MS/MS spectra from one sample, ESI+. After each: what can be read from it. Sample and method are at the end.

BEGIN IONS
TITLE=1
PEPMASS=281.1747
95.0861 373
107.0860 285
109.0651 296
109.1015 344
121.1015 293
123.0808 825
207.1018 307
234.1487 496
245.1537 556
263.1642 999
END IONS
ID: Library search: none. No confident formula. Neutral losses: H2O to 263.1642, 2 H2O to 245.1537. Fragments with one fitting formula: 121.1015 C9H13+, 109.1015 C8H13+, 107.0860 C8H11+, 95.0861 C7H11+. RT 12.6 min.

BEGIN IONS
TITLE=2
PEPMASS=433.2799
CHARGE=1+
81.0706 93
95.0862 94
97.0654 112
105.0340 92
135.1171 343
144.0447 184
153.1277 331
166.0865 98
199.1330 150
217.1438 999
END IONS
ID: Best ion formula, uncertain: C22H41O8+. RT 12.7 min.
Assigned peaks: 81.0706 C6H9+ | 95.0862 C7H11+ | 97.0654 C6H9O+ | 105.0340 C7H5O+ | 135.1171 C10H15+ | 153.1277 C10H17O+ | 199.1330 C11H19O3+ | 217.1438 C11H21O4+

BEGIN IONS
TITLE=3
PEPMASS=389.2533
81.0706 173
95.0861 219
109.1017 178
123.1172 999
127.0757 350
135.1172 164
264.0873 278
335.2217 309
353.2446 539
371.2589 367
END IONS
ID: Best ion formula, uncertain: C20H37O7+. RT 13.3 min.
Assigned peaks: 81.0706 C6H9+ | 95.0861 C7H11+ | 109.1017 C8H13+ | 123.1172 C9H15+ | 127.0757 C7H11O2+ | 135.1172 C10H15+ | 335.2217 C20H31O4+ (3 H2O lost)

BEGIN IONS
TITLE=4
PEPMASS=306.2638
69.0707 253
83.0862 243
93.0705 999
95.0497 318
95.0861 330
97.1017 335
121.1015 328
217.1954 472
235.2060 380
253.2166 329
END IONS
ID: Tentatively 8,16-dihydroxyhexadecanoic acid, O=C(O)CCCCCCC(O)CCCCCCCCO or a related isomer (C16H32O4, [M+NH4]+). Likely class: Fatty Acyls. RT 13.3 min.
Assigned peaks: 69.0707 C5H9+ | 83.0862 C6H11+ | 93.0705 C7H9+ | 95.0497 C6H7O+ | 95.0861 C7H11+ | 97.1017 C7H13+ | 121.1015 C9H13+ | 217.1954 C16H25+ (H11NO4 lost) | 235.2060 C16H27O+ (H9NO3 lost) | 253.2166 C16H29O2+ (2 H2O + NH3 lost)

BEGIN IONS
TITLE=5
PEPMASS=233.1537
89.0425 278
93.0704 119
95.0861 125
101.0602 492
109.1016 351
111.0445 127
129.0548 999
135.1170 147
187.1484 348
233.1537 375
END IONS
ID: The ion is C15H21O2+. RT 13.3 min.
Assigned peaks: 93.0704 C7H9+ | 95.0861 C7H11+ | 101.0602 C5H9O2+ | 109.1016 C8H13+ | 111.0445 C6H7O2+ | 135.1170 C10H15+ (C5H6O2 lost) | 187.1484 C14H19+ (CH2O2 lost) | 233.1537 C15H21O2+ precursor

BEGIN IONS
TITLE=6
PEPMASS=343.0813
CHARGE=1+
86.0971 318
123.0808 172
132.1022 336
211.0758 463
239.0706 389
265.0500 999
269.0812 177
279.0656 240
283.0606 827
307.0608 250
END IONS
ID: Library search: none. No confident formula. Neutral losses: 2 H2O to 307.0608, C2H4O2 to 283.0606, CH2O2 + H2O to 279.0656, C2H2O3 to 269.0812. Fragments with one fitting formula: 86.0971 C5H12N+. RT 13.4 min.

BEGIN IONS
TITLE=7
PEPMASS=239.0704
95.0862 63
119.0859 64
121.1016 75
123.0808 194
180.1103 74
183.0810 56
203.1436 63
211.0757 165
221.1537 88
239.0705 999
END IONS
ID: Best ion formula, uncertain: C15H11O3+. RT 13.5 min.

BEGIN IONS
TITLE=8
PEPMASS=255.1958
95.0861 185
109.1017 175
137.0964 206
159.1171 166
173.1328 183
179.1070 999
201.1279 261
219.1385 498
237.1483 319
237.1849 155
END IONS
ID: Likely formula C15H26O3 ([M+H]+, ion C15H27O3+). Some main peaks are unassigned, so the spectrum may be mixed. RT 13.7 min.

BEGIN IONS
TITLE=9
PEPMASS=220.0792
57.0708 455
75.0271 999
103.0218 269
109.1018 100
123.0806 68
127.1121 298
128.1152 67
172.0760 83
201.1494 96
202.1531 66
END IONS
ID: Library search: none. Tentative formulas, best first: C12H14NOS+ 0.86. Top candidate: [M+H]+ of C12H13NOS. Under C12H14NOS+: assigned ions: 172.0760 C11H10NO+, 123.0806 C8H11O+, 103.0218 C4H7OS+, 75.0271 C3H7S+, 57.0708 C4H9+. RT 13.7 min.

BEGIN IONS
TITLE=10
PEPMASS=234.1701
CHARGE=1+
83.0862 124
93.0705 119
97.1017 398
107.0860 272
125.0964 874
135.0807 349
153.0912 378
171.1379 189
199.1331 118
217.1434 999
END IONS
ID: [M+NH4]+ of C11H20O4; best candidate, uncertain: azelaic acid monoethyl ester, CCOC(=O)CCCCCCCC(=O)O. RT 13.8 min.
Assigned peaks: 83.0862 C6H11+ | 93.0705 C7H9+ | 97.1017 C7H13+ | 107.0860 C8H11+ | 125.0964 C8H13O+ | 135.0807 C9H11O+ (C2H13NO3 lost) | 153.0912 C9H13O2+ (C2H11NO2 lost) | 171.1379 C10H19O2+ (CH5NO2 lost) | 199.1331 C11H19O3+ (H2O + NH3 lost) | 217.1434 C11H21O4+ (NH3 lost)
Chance of each structure for C11H20O4 [M+NH4]+: azelaic acid monoethyl ester, CCOC(=O)CCCCCCCC(=O)O (0.64) | none of these (0.36)

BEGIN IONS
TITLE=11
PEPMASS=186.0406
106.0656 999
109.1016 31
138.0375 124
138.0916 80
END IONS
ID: Likely formula C8H11NS2 ([M+H]+, ion C8H12NS2+). RT 14.3 min.
Assigned peaks: 106.0656 C7H8N+ (CH4S2 lost) | 138.0375 C7H8NS+ (CH4S lost)
Chance of each structure for C8H11NS2 [M+H]+: 4-[(methyldisulfanyl)methyl]aniline, CSSCc1ccc(N)cc1 (0.17) | 2-methyl-6-(methyldisulfanyl)aniline, CSSc1cccc(C)c1N (0.06) | 3-methyl-4-(methyldisulfanyl)aniline, CSSc1ccc(N)cc1C (0.04) | none of these (0.73)

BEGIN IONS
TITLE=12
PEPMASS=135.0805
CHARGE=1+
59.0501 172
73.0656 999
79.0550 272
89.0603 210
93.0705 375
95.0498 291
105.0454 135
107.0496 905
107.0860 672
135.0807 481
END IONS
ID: The ion is C9H11O+. RT 14.3 min.
Assigned peaks: 59.0501 C3H7O+ (C6H4 lost) | 79.0550 C6H7+ (C3H4O lost) | 93.0705 C7H9+ (C2H2O lost) | 95.0498 C6H7O+ (C3H4 lost) | 107.0496 C7H7O+ (C2H4 lost) | 107.0860 C8H11+ (CO lost) | 135.0807 C9H11O+ precursor

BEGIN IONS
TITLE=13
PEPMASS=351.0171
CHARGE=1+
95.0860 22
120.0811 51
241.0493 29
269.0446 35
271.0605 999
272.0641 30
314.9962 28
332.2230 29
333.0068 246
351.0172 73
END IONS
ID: Likely formula C15H10O8S ([M+H]+, ion C15H11O8S+). RT 14.6 min.
Assigned peaks: 271.0605 C15H11O5+ (SO3 lost) | 333.0068 C15H9O7S+ (H2O lost) | 351.0172 C15H11O8S+ precursor

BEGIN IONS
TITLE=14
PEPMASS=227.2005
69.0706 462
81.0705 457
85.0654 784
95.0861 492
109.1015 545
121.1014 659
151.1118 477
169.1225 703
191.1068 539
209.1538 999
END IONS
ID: The ion is C14H27O2+. RT 14.7 min.
Assigned peaks: 69.0706 C5H9+ | 81.0705 C6H9+ | 85.0654 C5H9O+ | 95.0861 C7H11+ | 109.1015 C8H13+ | 121.1014 C9H13+ | 169.1225 C10H17O2+ (C4H10 lost)

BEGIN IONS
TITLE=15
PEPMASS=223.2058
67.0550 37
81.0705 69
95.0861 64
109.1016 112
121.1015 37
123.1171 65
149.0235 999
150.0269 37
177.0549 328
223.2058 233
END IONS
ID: The ion is C15H27O+. Some main peaks are unassigned, so the spectrum may be mixed. RT 15.0 min.

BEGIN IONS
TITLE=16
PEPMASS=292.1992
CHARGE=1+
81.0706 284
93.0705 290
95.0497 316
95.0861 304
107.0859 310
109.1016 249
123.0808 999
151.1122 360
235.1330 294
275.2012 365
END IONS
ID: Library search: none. No confident formula. Fragments with one fitting formula: 109.1016 C8H13+, 107.0859 C8H11+, 95.0861 C7H11+, 95.0497 C6H7O+, 93.0705 C7H9+, 81.0706 C6H9+. RT 15.1 min.

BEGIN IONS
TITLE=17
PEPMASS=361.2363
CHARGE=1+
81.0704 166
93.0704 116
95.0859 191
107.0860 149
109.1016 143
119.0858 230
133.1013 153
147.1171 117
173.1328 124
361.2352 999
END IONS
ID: Likely formula C20H34O4 ([M+Na]+, ion C20H34NaO4+). RT 15.2 min.
Assigned peaks: 81.0704 C6H9+ | 93.0704 C7H9+ | 95.0859 C7H11+ | 107.0860 C8H11+ | 109.1016 C8H13+ | 119.0858 C9H11+ | 133.1013 C10H13+ | 147.1171 C11H15+ | 173.1328 C13H17+ | 361.2352 C20H34NaO4+ precursor
Chance of each structure for C20H34O4 [M+Na]+: aphidicolin, CC1(CO)C(O)CCC2(C)C1CCC1CC3CC12CCC3(O)CO (0.17) | Kirenol, CC1(C(O)CO)C=C2CCC3C(C)(CO)CC(O)CC3(C)C2CC1 (0.10) | none of these (0.73)

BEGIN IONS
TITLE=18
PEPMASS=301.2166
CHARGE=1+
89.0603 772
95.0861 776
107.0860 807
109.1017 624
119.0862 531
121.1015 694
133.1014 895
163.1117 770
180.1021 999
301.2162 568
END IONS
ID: The ion is C20H29O2+. RT 15.6 min.
Assigned peaks: 95.0861 C7H11+ | 107.0860 C8H11+ | 109.1017 C8H13+ | 119.0862 C9H11+ | 121.1015 C9H13+ | 133.1014 C10H13+ | 163.1117 C11H15O+ | 301.2162 C20H29O2+ precursor

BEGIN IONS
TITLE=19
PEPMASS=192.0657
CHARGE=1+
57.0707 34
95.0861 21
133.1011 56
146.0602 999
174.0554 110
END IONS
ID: Tentatively (2-oxo-2,3-dihydro-1H-indol-3-yl)acetic acid, O=C(O)CC1C(O)=Nc2ccccc21 or a related isomer (C10H9NO3, [M+H]+). Likely class: Indoles and derivatives. RT 15.7 min.
Assigned peaks: 146.0602 C9H8NO+ (CH2O2 lost) | 174.0554 C10H8NO2+ (H2O lost)
Chance of each structure for C10H9NO3 [M+H]+: (2-oxo-2,3-dihydro-1H-indol-3-yl)acetic acid, O=C(O)CC1C(O)=Nc2ccccc21 (0.38) | 4-hydroxy-1,2-dihydroquinoline-2-carboxylic acid, O=C(O)C1C=C(O)c2ccccc2N1 (0.03) | none of these (0.59)

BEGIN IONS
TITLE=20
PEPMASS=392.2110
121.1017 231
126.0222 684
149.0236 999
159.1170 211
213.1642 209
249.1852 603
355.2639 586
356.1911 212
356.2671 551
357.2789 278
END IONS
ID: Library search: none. Tentative formulas, best first: C18H34NO6S+ 0.29. Neutral losses: 2 H2O to 356.1911. Fragments with one fitting formula: 159.1170 C12H15+, 121.1017 C9H13+. RT 15.9 min.

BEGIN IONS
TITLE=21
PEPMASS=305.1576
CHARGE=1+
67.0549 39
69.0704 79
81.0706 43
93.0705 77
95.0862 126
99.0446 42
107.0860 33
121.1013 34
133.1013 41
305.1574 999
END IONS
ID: [M+Na]+ of C12H26O7, probably Hexaethylene glycol, OCCOCCOCCOCCOCCOCCO. This ion alone may not settle the call. RT 15.9 min.
Assigned peaks: 67.0549 C5H7+ | 69.0704 C5H9+ | 81.0706 C6H9+ | 93.0705 C7H9+ | 95.0862 C7H11+ | 99.0446 C5H7O2+ | 107.0860 C8H11+ | 121.1013 C9H13+ | 133.1013 C10H13+ | 305.1574 C12H26NaO7+ precursor

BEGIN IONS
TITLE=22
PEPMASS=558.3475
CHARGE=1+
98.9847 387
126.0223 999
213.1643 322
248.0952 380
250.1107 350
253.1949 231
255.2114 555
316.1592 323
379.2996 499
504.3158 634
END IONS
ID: Likely formula C29H51NO7S ([M+H]+, ion C29H52NO7S+). Likely class: Steroids and steroid derivatives. RT 16.1 min.
Assigned peaks: 126.0223 C2H8NO3S+ | 213.1643 C16H21+ | 248.0952 C10H18NO4S+ | 250.1107 C10H20NO4S+ | 253.1949 C19H25+ | 255.2114 C19H27+ | 316.1592 C15H26NO4S+ | 379.2996 C27H39O+ | 504.3158 C29H46NO4S+ (3 H2O lost)
Chance of each structure for C29H51NO7S [M+H]+: CC(CCCC(C)C1C(O)CC2C3C(O)CC4CC(O)CCC4(C)C3CCC21C)C(=O)NCCS(=O)(=O)O (in silico) (0.11) | CC(CCCC(C)C1CCC2C3C(O)CC4CC(O)CCC4(C)C3CC(O)C12C)C(=O)NCCS(=O)(=O)O (0.11) | CC(CCCC(C)C1CCC2C3C(O)CC4CC(O)CC(O)C4(C)C3CCC12C)C(=O)NCCS(=O)(=O)O (0.04) | none of these (0.74)

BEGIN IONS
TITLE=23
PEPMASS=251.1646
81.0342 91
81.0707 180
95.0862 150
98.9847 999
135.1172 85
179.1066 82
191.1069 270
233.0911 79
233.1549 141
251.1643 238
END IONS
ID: The ion is C15H23O3+. RT 16.2 min.

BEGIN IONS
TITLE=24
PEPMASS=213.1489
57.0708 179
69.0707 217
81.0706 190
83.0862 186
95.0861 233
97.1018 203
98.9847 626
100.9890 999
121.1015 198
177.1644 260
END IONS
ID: Likely formula C12H20O3 ([M+H]+, ion C12H21O3+). RT 16.2 min.
Assigned peaks: 57.0708 C4H9+ | 69.0707 C5H9+ | 81.0706 C6H9+ | 83.0862 C6H11+ | 95.0861 C7H11+ | 97.1018 C7H13+ | 121.1015 C9H13+ (C3H8O3 lost)

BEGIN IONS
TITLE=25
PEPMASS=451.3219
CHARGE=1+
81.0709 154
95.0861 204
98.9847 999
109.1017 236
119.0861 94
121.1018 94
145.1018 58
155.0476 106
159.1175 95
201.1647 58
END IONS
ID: The ion is C30H43O3+. Some main peaks are unassigned, so the spectrum may be mixed. RT 16.2 min.

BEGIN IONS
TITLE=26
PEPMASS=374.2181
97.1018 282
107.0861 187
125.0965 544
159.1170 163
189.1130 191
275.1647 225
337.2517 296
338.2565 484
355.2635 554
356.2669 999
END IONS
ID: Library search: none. No confident formula. Fragments with one fitting formula: 159.1170 C12H15+, 107.0861 C8H11+, 97.1018 C7H13+. RT 16.2 min.

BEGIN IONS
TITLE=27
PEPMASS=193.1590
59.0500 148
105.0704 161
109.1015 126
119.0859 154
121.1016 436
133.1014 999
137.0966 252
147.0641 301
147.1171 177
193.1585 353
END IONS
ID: Likely formula C13H20O ([M+H]+, ion C13H21O+). RT 16.6 min.
Assigned peaks: 59.0500 C3H7O+ | 105.0704 C8H9+ (C5H12O lost) | 109.1015 C8H13+ (C5H8O lost) | 119.0859 C9H11+ (C4H10O lost) | 121.1016 C9H13+ (C4H8O lost) | 133.1014 C10H13+ (C3H8O lost) | 137.0966 C9H13O+ (C4H8 lost) | 147.1171 C11H15+ (C2H6O lost) | 193.1585 C13H21O+ precursor

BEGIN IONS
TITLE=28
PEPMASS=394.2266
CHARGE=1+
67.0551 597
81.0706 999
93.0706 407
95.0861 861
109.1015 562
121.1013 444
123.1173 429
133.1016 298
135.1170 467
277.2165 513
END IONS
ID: Likely formula C18H32O6S ([M+NH4]+, ion C18H36NO6S+). RT 17.0 min.
Assigned peaks: 67.0551 C5H7+ | 81.0706 C6H9+ | 93.0706 C7H9+ | 95.0861 C7H11+ | 109.1015 C8H13+ | 121.1013 C9H13+ | 123.1173 C9H15+ | 133.1016 C10H13+ | 135.1170 C10H15+

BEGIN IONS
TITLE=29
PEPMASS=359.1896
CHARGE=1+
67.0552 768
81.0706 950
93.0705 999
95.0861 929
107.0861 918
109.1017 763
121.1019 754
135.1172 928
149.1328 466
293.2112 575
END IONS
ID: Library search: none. Tentative formulas, best first: C18H31O5S+ 0.15. Fragments with one fitting formula: 149.1328 C11H17+, 135.1172 C10H15+, 121.1019 C9H13+, 109.1017 C8H13+, 107.0861 C8H11+, 95.0861 C7H11+, 93.0705 C7H9+, 81.0706 C6H9+, 67.0552 C5H7+. RT 17.1 min.

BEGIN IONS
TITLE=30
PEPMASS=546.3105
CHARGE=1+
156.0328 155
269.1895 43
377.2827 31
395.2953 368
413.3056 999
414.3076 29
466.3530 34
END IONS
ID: Best ion formula, uncertain: C27H48NO8S+. RT 17.2 min.

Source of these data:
Species: Mus musculus
Mass spectrometer: Q-Exactive
Preparation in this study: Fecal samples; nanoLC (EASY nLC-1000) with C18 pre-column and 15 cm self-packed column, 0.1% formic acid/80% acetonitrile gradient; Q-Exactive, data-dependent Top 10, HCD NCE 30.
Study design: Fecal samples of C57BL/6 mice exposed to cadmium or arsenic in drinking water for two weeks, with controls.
Material: feces
Strain: C57BL/6
Time: 2 weeks exposure
Medium: drinking water
Method: nanoLC Q-Exactive positive DDA
Data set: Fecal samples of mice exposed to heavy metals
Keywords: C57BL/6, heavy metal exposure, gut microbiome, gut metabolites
